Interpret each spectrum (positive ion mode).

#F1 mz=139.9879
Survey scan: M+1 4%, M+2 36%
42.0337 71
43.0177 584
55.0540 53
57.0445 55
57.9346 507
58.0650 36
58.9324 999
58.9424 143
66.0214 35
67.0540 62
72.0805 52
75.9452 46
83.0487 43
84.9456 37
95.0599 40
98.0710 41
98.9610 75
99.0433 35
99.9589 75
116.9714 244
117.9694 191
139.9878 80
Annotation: Reads as inorganic or metal-containing ion. tR 11.8 min. Energy setting: 35.

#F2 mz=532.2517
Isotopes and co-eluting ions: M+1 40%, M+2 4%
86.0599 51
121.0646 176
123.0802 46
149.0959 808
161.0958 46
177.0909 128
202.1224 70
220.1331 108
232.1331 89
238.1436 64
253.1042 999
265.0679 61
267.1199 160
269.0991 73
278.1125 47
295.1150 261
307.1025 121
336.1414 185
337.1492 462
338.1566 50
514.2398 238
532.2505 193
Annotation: Tentative formulas, best first: C26H39NNaO9+, score 0.81. If right, neutral C26H39NO9, [M+Na]+. Assuming C26H39NNaO9+: peaks explained: 514.2398 C26H37NNaO8+, 338.1566 C15H25NNaO6+, 337.1492 C14H25O9+, 336.1414 C15H23NNaO6+, 307.1025 C12H19O9+, 295.1150 C13H20NaO6+, 269.0991 C11H18NaO6+, 267.1199 C12H20NaO5+, 265.0679 C11H14NaO6+, 253.1042 C11H18NaO5+, 238.1436 C13H20NO3+, 232.1331 C14H18NO2+, 220.1331 C13H18NO2+, 202.1224 C13H16NO+, 177.0909 C11H13O2+, 161.0958 C11H13O+, 149.0959 C10H13O+, 123.0802 C8H11O+, 121.0646 C8H9O+, 86.0599 C4H8NO+. Mass differences fit H2O to 514.2398. tR 11.8 min. Energy setting: 35.

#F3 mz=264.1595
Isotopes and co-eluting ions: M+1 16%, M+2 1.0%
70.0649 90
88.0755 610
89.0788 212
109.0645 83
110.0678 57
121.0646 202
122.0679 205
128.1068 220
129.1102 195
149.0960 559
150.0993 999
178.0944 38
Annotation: Ion C15H22NO3+, likely [M+H]+ of C15H21NO3; structure open. Much of the strong signal is not assigned to this ion. tR 11.8 min. Energy setting: 35.

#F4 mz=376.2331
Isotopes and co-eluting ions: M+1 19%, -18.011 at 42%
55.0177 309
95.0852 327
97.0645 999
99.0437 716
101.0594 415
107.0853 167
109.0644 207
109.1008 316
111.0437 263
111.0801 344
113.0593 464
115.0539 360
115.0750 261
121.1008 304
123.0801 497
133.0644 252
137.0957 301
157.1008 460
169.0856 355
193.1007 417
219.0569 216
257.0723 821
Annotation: Ion C18H34NO7+, likely [M+NH4]+ of C18H30O7; structure open. tR 11.8 min. Energy setting: 35.
Fragment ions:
55.0177 = C3H3O+
95.0852 = C7H11+
97.0645 = C6H9O+
99.0437 = C5H7O2+
101.0594 = C5H9O2+
107.0853 = C8H11+
109.0644 = C7H9O+
109.1008 = C8H13+
111.0437 = C6H7O2+
111.0801 = C7H11O+
113.0593 = C6H9O2+
115.0539 = C9H7+
115.0750 = C6H11O2+
121.1008 = C9H13+
123.0801 = C8H11O+
133.0644 = C9H9O+
137.0957 = C9H13O+
157.1008 = C12H13+
169.0856 = C9H13O3+
193.1007 = C15H13+

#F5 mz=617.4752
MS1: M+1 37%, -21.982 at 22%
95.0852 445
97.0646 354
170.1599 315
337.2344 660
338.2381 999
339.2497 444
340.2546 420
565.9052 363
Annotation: Composition C36H66NaO6+; not identified further. This ion alone may not settle the call. Much of the strong signal is not assigned to this ion. tR 11.8 min. Energy setting: 35.

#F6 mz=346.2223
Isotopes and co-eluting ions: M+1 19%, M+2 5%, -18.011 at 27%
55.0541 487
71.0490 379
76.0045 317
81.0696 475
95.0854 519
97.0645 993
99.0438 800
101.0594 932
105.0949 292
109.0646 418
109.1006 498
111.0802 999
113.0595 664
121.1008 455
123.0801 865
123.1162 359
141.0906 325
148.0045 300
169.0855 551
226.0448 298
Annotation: Ion C17H32NO6+, likely [M+NH4]+ of C17H28O6; structure open. tR 11.8 min. Energy setting: 35.
Fragment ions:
55.0541 = C4H7+
71.0490 = C4H7O+
81.0696 = C6H9+
95.0854 = C7H11+
97.0645 = C6H9O+
99.0438 = C5H7O2+
101.0594 = C5H9O2+
109.0646 = C7H9O+
109.1006 = C8H13+
111.0802 = C7H11O+
113.0595 = C6H9O2+
121.1008 = C9H13+
123.0801 = C8H11O+
123.1162 = C9H15+
141.0906 = C8H13O2+
169.0855 = C9H13O3+

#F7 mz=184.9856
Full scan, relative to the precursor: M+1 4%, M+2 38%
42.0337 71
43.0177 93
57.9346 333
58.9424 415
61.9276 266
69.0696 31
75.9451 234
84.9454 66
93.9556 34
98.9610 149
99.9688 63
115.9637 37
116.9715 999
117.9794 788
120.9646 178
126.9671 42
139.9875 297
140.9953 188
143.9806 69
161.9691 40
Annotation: Reads as inorganic or metal-containing ion. tR 11.8 min. Energy setting: 35.

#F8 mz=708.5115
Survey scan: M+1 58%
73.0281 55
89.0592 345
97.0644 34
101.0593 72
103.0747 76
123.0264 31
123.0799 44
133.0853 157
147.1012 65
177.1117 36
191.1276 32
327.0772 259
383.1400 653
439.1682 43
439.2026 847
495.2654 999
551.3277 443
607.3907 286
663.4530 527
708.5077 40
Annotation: Mass differences fit C2H7N to 663.4530. Low-mass fragments fit 147.1012 C7H15O3+, 133.0853 C6H13O3+, 103.0747 C5H11O2+, 101.0593 C5H9O2+, 89.0592 C4H9O2+, 73.0281 C3H5O2+. Commonly read as 133.0853 (polyethylene glycol unit), 89.0592 (polyethylene glycol unit), though other structures fit. tR 11.8 min. Energy setting: 35.

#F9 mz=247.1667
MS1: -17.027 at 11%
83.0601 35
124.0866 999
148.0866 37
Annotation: Tentative composition C12H19N6+. tR 11.8 min. Energy setting: 35.
Fragment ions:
124.0866 = C6H10N3+

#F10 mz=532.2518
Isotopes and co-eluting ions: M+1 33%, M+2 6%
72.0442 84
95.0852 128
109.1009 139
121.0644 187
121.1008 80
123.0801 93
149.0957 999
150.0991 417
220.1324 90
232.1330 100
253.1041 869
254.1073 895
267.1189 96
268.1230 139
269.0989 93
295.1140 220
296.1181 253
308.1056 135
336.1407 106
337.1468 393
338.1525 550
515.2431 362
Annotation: Low-mass fragments fit 149.0957 C10H13O+, 123.0801 C8H11O+, 121.1008 C9H13+, 121.0644 C8H9O+, 109.1009 C8H13+, 95.0852 C7H11+, 72.0442 C3H6NO+. tR 11.8 min. Energy setting: 35.

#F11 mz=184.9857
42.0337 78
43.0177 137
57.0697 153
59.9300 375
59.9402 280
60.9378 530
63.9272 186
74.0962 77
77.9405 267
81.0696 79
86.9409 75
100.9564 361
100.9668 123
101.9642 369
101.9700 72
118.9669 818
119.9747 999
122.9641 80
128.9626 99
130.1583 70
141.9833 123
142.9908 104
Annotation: Reads as inorganic or metal-containing ion. tR 11.8 min. Energy setting: 35.

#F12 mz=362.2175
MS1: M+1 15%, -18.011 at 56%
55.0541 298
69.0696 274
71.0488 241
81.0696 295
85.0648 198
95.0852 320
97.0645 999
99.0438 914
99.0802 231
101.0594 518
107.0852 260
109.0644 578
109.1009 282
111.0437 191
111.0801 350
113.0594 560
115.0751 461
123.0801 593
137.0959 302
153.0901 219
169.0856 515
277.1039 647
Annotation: Ion C17H32NO7+, likely [M+NH4]+ of C17H28O7; structure open. tR 11.8 min. Energy setting: 35.
Fragment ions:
55.0541 = C4H7+
69.0696 = C5H9+
71.0488 = C4H7O+
81.0696 = C6H9+
85.0648 = C5H9O+
95.0852 = C7H11+
97.0645 = C6H9O+
99.0438 = C5H7O2+
99.0802 = C6H11O+
101.0594 = C5H9O2+
107.0852 = C8H11+
109.0644 = C7H9O+
109.1009 = C8H13+
111.0437 = C6H7O2+
111.0801 = C7H11O+
113.0594 = C6H9O2+
115.0751 = C6H11O2+
123.0801 = C8H11O+
137.0959 = C9H13O+
153.0901 = C9H13O2+
169.0856 = C9H13O3+

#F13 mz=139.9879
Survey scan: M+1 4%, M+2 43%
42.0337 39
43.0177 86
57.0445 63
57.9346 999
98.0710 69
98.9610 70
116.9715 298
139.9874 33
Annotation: Reads as inorganic or metal-containing ion. tR 11.9 min. Energy setting: 35.

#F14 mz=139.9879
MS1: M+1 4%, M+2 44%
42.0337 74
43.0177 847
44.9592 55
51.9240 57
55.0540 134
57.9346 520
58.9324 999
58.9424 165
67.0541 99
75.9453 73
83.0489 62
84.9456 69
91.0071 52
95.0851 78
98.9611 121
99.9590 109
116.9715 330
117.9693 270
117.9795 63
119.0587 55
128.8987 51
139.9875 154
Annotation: Reads as inorganic or metal-containing ion. tR 11.9 min. Energy setting: 35.

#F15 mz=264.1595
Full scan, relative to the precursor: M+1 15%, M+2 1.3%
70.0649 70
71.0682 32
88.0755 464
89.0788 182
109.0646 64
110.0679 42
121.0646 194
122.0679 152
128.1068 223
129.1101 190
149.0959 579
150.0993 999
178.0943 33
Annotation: Ion C15H22NO3+, likely [M+H]+ of C15H21NO3; structure open. Much of the strong signal is not assigned to this ion. tR 11.9 min. Energy setting: 35.

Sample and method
Sample origin: Homo sapiens
Mass spectrometer: Thermo Orbitrap Fusion Lumos Tribrid
Method: reversed-phase positive
Time: day 28 after CAR T infusion
Clinical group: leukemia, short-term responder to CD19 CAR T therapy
Material: bone marrow serum
Treatment: CD19 CAR T cell therapy
Sample: sample source: Bone marrow serum
Dataset: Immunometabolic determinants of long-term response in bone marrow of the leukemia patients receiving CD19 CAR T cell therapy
